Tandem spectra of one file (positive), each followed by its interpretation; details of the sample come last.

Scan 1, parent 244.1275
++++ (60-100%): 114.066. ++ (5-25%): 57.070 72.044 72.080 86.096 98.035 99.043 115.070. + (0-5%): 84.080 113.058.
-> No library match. Formula candidates: C10H18N3O4+ 0.70. The first would be C10H17N3O4 as [M+H]+. If C10H18N3O4+: peaks explained: 114.066 C4H8N3O+, 99.043 C5H7O2+, 98.035 C3H4N3O+, 86.096 C5H12N+, 84.080 C5H10N+, 72.080 C4H10N+, 72.044 C3H6NO+, 57.070 C4H9+. RT = 4.4 min

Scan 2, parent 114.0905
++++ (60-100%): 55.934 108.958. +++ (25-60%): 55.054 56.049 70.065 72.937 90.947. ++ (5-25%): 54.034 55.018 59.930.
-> Ion C6H12NO+, likely [M+H]+ of C6H11NO; structure open. Some main peaks are unassigned, so the spectrum may be mixed. RT = 4.5 min

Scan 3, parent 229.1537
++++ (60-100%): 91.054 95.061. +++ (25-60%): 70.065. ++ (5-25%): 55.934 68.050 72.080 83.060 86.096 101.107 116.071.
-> Ion C11H21N2O3+, likely [M+H]+ of C11H20N2O3; structure open. A better scan would help confirm this. Confidence 0.72. RT = 4.5 min.
Annotated peaks: 116.071 = C5H10NO2+ | 101.107 = C5H13N2+ | 95.061 = C5H7N2+ | 91.054 = C7H7+ | 86.096 = C5H12N+ | 83.060 = C4H7N2+ | 72.080 = C4H10N+ | 70.065 = C4H8N+ | 68.050 = C4H6N+

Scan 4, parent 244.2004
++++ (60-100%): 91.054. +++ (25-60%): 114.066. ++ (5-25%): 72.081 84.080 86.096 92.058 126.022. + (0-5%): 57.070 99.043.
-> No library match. Formula candidates: C12H26N3O2+ 0.43. Low-mass fragments fit 86.096 C5H12N+, 84.080 C5H10N+, 72.081 C4H10N+. RT = 4.6 min

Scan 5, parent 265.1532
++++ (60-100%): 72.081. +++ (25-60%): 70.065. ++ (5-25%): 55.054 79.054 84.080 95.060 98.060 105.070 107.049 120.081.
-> A weak lead: FA 10:5;O2 amide of putrescine, C14H20N2O3, [M+H]+. Confidence 0.85. RT = 4.8 min.
Annotated peaks: 120.081 = C8H10N+ | 107.049 = C7H7O+ | 105.070 = C8H9+ | 98.060 = C5H8NO+ | 95.060 = C5H7N2+ | 84.080 = C5H10N+ | 79.054 = C6H7+ | 72.081 = C4H10N+ | 70.065 = C4H8N+ | 55.054 = C4H7+

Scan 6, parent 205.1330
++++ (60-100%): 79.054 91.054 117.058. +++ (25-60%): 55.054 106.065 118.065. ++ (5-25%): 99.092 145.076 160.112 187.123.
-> Ion C12H17N2O+, likely [M+H]+ of C12H16N2O; structure open. Confidence 0.84. RT = 4.9 min.
Annotated peaks: 187.123 = C12H15N2+ | 160.112 = C11H14N+ | 145.076 = C9H9N2+ | 118.065 = C8H8N+ | 117.058 = C8H7N+• | 106.065 = C7H8N+ | 99.092 = C5H11N2+ | 91.054 = C7H7+ | 79.054 = C6H7+ | 55.054 = C4H7+

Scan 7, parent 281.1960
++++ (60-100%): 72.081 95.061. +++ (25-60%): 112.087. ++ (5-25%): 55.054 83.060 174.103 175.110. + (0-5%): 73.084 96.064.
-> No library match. Formula: undetermined. Low-mass fragments fit 112.087 C5H10N3+, 95.061 C5H7N2+, 83.060 C4H7N2+, 72.081 C4H10N+, 55.054 C4H7+. RT = 4.9 min

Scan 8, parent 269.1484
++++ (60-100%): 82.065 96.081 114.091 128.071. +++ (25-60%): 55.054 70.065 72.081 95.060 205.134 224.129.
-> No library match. Formula candidates: C13H21N2O4+ 0.12. Losses from the precursor: CH3NO to 224.129, CH2O2 + H2O to 205.134. Low-mass fragments fit 128.071 C6H10NO2+, 114.091 C6H12NO+, 96.081 C6H10N+, 95.060 C5H7N2+, 82.065 C5H8N+, 72.081 C4H10N+, 70.065 C4H8N+, 55.054 C4H7+. Commonly read as 70.065 (proline immonium), though other structures fit. RT = 4.9 min

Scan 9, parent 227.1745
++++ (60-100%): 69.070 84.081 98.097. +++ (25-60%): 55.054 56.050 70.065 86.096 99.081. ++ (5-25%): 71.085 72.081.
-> Best ion formula, uncertain: C12H23N2O2+. This spectrum alone may not be enough to confirm it. Confidence 0.64. RT = 4.9 min.
Annotated peaks: 99.081 = C6H11O+ | 98.097 = C6H12N+ | 86.096 = C5H12N+ | 84.081 = C5H10N+ | 72.081 = C4H10N+ | 71.085 = C5H11+ | 70.065 = C4H8N+ | 69.070 = C5H9+ | 56.050 = C3H6N+ | 55.054 = C4H7+

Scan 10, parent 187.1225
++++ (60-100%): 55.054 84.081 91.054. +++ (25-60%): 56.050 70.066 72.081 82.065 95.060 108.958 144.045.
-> Best ion formula, uncertain: C12H15N2+. Another ion of the same compound would help confirm this. Confidence 0.58. RT = 4.9 min.
Annotated peaks: 95.060 = C5H7N2+ | 91.054 = C7H7+ | 84.081 = C5H10N+ | 82.065 = C5H8N+ | 72.081 = C4H10N+ | 70.066 = C4H8N+ | 56.050 = C3H6N+ | 55.054 = C4H7+

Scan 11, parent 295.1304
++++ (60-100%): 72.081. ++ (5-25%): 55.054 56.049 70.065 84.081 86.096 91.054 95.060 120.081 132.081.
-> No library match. Formula: undetermined. Low-mass fragments fit 120.081 C8H10N+, 95.060 C5H7N2+, 91.054 C7H7+, 86.096 C5H12N+, 84.081 C5H10N+, 72.081 C4H10N+, 70.065 C4H8N+, 56.049 C3H6N+, 55.054 C4H7+. Commonly read as 86.096 (leucine or isoleucine immonium), 70.065 (proline immonium), though other structures fit. RT = 5.0 min

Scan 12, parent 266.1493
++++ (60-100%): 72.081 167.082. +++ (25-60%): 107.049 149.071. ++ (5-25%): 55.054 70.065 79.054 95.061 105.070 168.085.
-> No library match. Formula: undetermined. Low-mass fragments fit 107.049 C7H7O+, 105.070 C8H9+, 95.061 C5H7N2+, 79.054 C6H7+, 72.081 C4H10N+, 70.065 C4H8N+, 55.054 C4H7+. RT = 5.0 min

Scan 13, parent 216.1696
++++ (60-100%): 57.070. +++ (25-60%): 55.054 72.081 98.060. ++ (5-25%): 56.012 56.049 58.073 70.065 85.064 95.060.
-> Ion C10H22N3O2+, likely [M+H]+ of C10H21N3O2; structure open. Confidence 0.82. RT = 5.2 min.
Annotated peaks: 98.060 = C5H8NO+ | 95.060 = C5H7N2+ | 85.064 = C5H9O+ | 72.081 = C4H10N+ | 70.065 = C4H8N+ | 57.070 = C4H9+ | 56.049 = C3H6N+ | 56.012 = C2H2NO+ | 55.054 = C4H7+
Structure candidates for C10H21N3O2 [M+H]+, most likely first: 0.49 N-[4-(carbamoylamino)butyl]-3-methylbutanamide, CC(C)CC(=O)NCCCCNC(N)=O | 0.51 not listed

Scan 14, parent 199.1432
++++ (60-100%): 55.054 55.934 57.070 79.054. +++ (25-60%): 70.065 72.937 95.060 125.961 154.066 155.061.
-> Best ion formula, uncertain: C10H19N2O2+. Another ion of the same compound would help confirm this. Confidence 0.81. RT = 5.2 min.
Annotated peaks: 95.060 = C5H7N2+ | 79.054 = C6H7+ | 70.065 = C4H8N+ | 57.070 = C4H9+ | 55.054 = C4H7+

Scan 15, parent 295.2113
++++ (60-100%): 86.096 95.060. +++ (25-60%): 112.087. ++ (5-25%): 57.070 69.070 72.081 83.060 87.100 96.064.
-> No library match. Formula candidates: C15H27N4O2+ 0.62. The first would be C15H26N4O2 as [M+H]+. If C15H27N4O2+: peaks explained: 112.087 C5H10N3+, 95.060 C5H7N2+, 86.096 C5H12N+, 83.060 C4H7N2+, 72.081 C4H10N+, 69.070 C5H9+, 57.070 C4H9+. RT = 5.4 min

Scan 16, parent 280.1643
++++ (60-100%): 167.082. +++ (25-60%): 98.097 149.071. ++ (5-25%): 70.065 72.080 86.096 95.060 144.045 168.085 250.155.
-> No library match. Formula candidates: C14H22N3O3+ 0.08. Losses from the precursor: CH2O to 250.155. Low-mass fragments fit 167.082 C8H11N2O2+, 98.097 C6H12N+, 95.060 C5H7N2+, 86.096 C5H12N+, 72.080 C4H10N+, 70.065 C4H8N+. RT = 5.6 min

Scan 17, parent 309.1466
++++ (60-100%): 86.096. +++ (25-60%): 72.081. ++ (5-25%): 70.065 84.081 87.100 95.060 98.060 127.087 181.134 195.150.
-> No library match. Formula candidates: C12H25N2O5S+ 0.08. Low-mass fragments fit 127.087 C6H11N2O+, 98.060 C5H8NO+, 95.060 C5H7N2+, 86.096 C5H12N+, 84.081 C5H10N+, 72.081 C4H10N+, 70.065 C4H8N+. Commonly read as 86.096 (leucine or isoleucine immonium), 84.081 (lysine or pipecolate immonium), though other structures fit. RT = 5.6 min

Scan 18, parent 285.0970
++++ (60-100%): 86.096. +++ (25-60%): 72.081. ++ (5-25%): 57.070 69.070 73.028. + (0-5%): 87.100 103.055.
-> Best ion formula, uncertain: C14H13N4O3+. A better scan would help confirm this. RT = 5.6 min

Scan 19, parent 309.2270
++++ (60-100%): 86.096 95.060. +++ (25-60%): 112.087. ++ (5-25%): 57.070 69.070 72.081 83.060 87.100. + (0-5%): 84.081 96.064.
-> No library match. Formula candidates: C16H29N4O2+ 0.13. Low-mass fragments fit 95.060 C5H7N2+, 86.096 C5H12N+, 83.060 C4H7N2+, 72.081 C4H10N+, 69.070 C5H9+, 57.070 C4H9+. Commonly read as 86.096 (leucine or isoleucine immonium), though other structures fit. RT = 5.7 min

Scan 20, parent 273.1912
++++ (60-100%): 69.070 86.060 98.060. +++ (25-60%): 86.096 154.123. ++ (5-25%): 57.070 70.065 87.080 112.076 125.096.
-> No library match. Formula candidates: C12H25N4O3+ 0.43. Low-mass fragments fit 154.123 C9H16NO+, 112.076 C6H10NO+, 98.060 C5H8NO+, 86.096 C5H12N+, 86.060 C4H8NO+, 70.065 C4H8N+, 69.070 C5H9+, 57.070 C4H9+. Commonly read as 86.096 (leucine or isoleucine immonium), 70.065 (proline immonium), though other structures fit. RT = 5.7 min

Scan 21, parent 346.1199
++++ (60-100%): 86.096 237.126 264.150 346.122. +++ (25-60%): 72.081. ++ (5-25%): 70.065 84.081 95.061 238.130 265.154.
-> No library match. Formula candidates: C17H20N3O3S+ 0.87. The first would be C17H19N3O3S as [M+H]+. If C17H20N3O3S+: assigned ions: 264.150 C17H18N3+, 95.061 C5H7N2+, 86.096 C5H12N+, 84.081 C5H10N+, 72.081 C4H10N+, 70.065 C4H8N+. RT = 5.7 min

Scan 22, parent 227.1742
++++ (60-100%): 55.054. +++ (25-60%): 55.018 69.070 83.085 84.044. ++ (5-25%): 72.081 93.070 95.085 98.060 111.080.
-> Best ion formula, uncertain: C12H23N2O2+. Confidence 0.70. RT = 5.8 min.
Annotated peaks: 111.080 = C7H11O+ | 98.060 = C5H8NO+ | 95.085 = C7H11+ | 93.070 = C7H9+ | 84.044 = C4H6NO+ | 83.085 = C6H11+ | 72.081 = C4H10N+ | 69.070 = C5H9+ | 55.054 = C4H7+ | 55.018 = C3H3O+

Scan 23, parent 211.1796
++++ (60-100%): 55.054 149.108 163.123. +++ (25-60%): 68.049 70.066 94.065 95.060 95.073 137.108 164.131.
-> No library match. Formula candidates: C12H23N2O+ 0.52. If C12H23N2O+: fragments: 163.123 C10H15N2+, 149.108 C9H13N2+, 95.060 C5H7N2+, 94.065 C6H8N+, 70.066 C4H8N+, 68.049 C4H6N+, 55.054 C4H7+. RT = 5.8 min

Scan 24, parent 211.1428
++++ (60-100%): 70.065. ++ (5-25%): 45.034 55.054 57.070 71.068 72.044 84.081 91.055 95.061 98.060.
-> [M+H]+ of C11H18N2O2; probably Cyclo(proline-leucine), CC(C)CC1NC(=O)C2CCCN2C1=O or a near isomer. Class: Carboxylic acids and derivatives. Confidence 0.82. RT = 5.9 min.
Annotated peaks: 98.060 = C5H8NO+ | 95.061 = C5H7N2+ | 91.055 = C7H7+ | 84.081 = C5H10N+ | 72.044 = C3H6NO+ | 70.065 = C4H8N+ | 57.070 = C4H9+ | 55.054 = C4H7+ | 45.034 = C2H5O+
Structure candidates for C11H18N2O2 [M+H]+, most likely first: 0.48 Cyclo(proline-leucine), CC(C)CC1NC(=O)C2CCCN2C1=O | 0.06 CC(C)C1C(=O)N2CCCC2C(=O)N1C | 0.46 not listed

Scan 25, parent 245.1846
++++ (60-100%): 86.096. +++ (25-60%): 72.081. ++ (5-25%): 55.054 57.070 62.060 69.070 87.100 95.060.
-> Tentatively H-Leu-Ile-OH, CCC(C)C(NC(=O)C(N)CC(C)C)C(=O)O or a related isomer (C12H24N2O3, [M+H]+). Class: Carboxylic acids and derivatives. Confidence 0.58. RT = 5.9 min.
Annotated peaks: 95.060 = C5H7N2+ | 86.096 = C5H12N+ | 72.081 = C4H10N+ | 69.070 = C5H9+ | 62.060 = C2H8NO+ | 57.070 = C4H9+ | 55.054 = C4H7+
Structure candidates for C12H24N2O3 [M+H]+, most likely first: 0.06 H-Leu-Ile-OH, CCC(C)C(NC(=O)C(N)CC(C)C)C(=O)O | 0.04 3-amino-2-hydroxy-5-methyl-N-(3-methylbutanoyl)hexanamide, CC(C)CC(=O)NC(=O)C(O)C(N)CC(C)C | 0.90 not listed

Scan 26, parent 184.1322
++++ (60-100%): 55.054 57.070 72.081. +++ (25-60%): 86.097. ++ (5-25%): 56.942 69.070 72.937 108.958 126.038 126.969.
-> Ion C10H18NO2+, likely [M+H]+ of C10H17NO2; structure open. Confidence 0.74. RT = 5.9 min.
Annotated peaks: 86.097 = C5H12N+ | 72.081 = C4H10N+ | 69.070 = C5H9+ | 57.070 = C4H9+ | 55.054 = C4H7+

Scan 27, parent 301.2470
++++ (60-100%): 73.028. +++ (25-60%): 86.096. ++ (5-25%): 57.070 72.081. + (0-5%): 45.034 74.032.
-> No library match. Formula candidates: C16H33N2O3+ 0.74. The first would be C16H32N2O3 as [M+H]+. If C16H33N2O3+: fragment formulas: 86.096 C5H12N+, 73.028 C3H5O2+, 72.081 C4H10N+, 57.070 C4H9+, 45.034 C2H5O+. RT = 6.1 min

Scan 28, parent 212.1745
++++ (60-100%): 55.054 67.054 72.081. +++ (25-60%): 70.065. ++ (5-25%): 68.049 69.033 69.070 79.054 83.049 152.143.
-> Ion C11H22N3O+, likely [M+H]+ of C11H21N3O; structure open. Confidence 0.79. RT = 6.2 min.
Annotated peaks: 152.143 = C10H18N+ | 83.049 = C5H7O+ | 79.054 = C6H7+ | 72.081 = C4H10N+ | 70.065 = C4H8N+ | 69.070 = C5H9+ | 69.033 = C4H5O+ | 68.049 = C4H6N+ | 67.054 = C5H7+ | 55.054 = C4H7+
Structure candidates for C11H21N3O [M+H]+, most likely first: 0.26 6-epi-monanchorin, CCCCCC1OC2CCC1NC(=N)N2 | 0.09 5-pentyl-9-oxa-2,4-diazabicyclo[4.2.1]non-2-en-3-amine, CCCCCC1N=C(N)NC2CCC1O2 | 0.65 not listed

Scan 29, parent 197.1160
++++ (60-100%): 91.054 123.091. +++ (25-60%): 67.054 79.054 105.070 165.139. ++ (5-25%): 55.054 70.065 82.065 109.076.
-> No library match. Formula: undetermined. Low-mass fragments fit 123.091 C7H11N2+, 105.070 C8H9+, 91.054 C7H7+, 79.054 C6H7+, 67.054 C5H7+, 55.054 C4H7+. Commonly read as 91.054 (benzyl or tropylium), though other structures fit. RT = 6.3 min

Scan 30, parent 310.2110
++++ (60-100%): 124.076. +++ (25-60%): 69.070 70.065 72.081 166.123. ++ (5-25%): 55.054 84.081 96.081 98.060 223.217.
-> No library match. Formula candidates: C16H28N3O3+ 0.36. Low-mass fragments fit 166.123 C10H16NO+, 124.076 C7H10NO+, 98.060 C5H8NO+, 96.081 C6H10N+, 84.081 C5H10N+, 72.081 C4H10N+, 70.065 C4H8N+, 69.070 C5H9+, 55.054 C4H7+. Commonly read as 70.065 (proline immonium), though other structures fit. RT = 6.4 min

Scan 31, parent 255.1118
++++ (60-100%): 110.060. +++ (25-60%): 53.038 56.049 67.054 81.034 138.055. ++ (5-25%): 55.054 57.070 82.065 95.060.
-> Tentatively O=C1NCCC=C1CC(=O)c1c[nH]c2ccccc12 (C15H14N2O2, [M+H]+). Confidence 0.68. RT = 6.4 min.
Annotated peaks: 138.055 = C7H8NO2+ | 110.060 = C6H8NO+ | 95.060 = C5H7N2+ | 82.065 = C5H8N+ | 81.034 = C5H5O+ | 67.054 = C5H7+ | 57.070 = C4H9+ | 56.049 = C3H6N+ | 55.054 = C4H7+ | 53.038 = C4H5+
Structure candidates for C15H14N2O2 [M+H]+, most likely first: 0.68 O=C1NCCC=C1CC(=O)c1c[nH]c2ccccc12 | 0.32 not listed

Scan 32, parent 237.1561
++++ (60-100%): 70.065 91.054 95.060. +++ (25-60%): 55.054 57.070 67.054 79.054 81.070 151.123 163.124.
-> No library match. Formula: undetermined. Low-mass fragments fit 81.070 C6H9+, 70.065 C4H8N+, 67.054 C5H7+, 57.070 C4H9+, 55.054 C4H7+. Commonly read as 70.065 (proline immonium), though other structures fit. RT = 6.5 min

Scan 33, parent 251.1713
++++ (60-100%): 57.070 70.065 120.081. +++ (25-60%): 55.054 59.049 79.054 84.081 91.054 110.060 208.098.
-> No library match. Formula: undetermined. Low-mass fragments fit 84.081 C5H10N+, 70.065 C4H8N+, 59.049 C3H7O+, 57.070 C4H9+, 55.054 C4H7+. Commonly read as 84.081 (lysine or pipecolate immonium), 70.065 (proline immonium), though other structures fit. RT = 6.8 min

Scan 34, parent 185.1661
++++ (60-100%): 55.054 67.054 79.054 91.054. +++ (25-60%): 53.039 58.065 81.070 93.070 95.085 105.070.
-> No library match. Formula: undetermined. Low-mass fragments fit 95.085 C7H11+, 81.070 C6H9+, 67.054 C5H7+, 58.065 C3H8N+, 55.054 C4H7+, 53.039 C4H5+. RT = 6.9 min

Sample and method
Species: Scopalina hapalia
Preparation in this study: Lyophilized sponge extracted with CH2Cl2/CH3OH (1:1), nonpolar lipids removed, fractionated by MPLC; UHPLC-HRMS/MS in positive mode on a Bruker instrument.
Extract: dichloromethane-methanol (1:1) crude extract
Method: UHPLC-HRMS/MS positive mode
Material: marine sponge
Title: Scopalina crude extracts
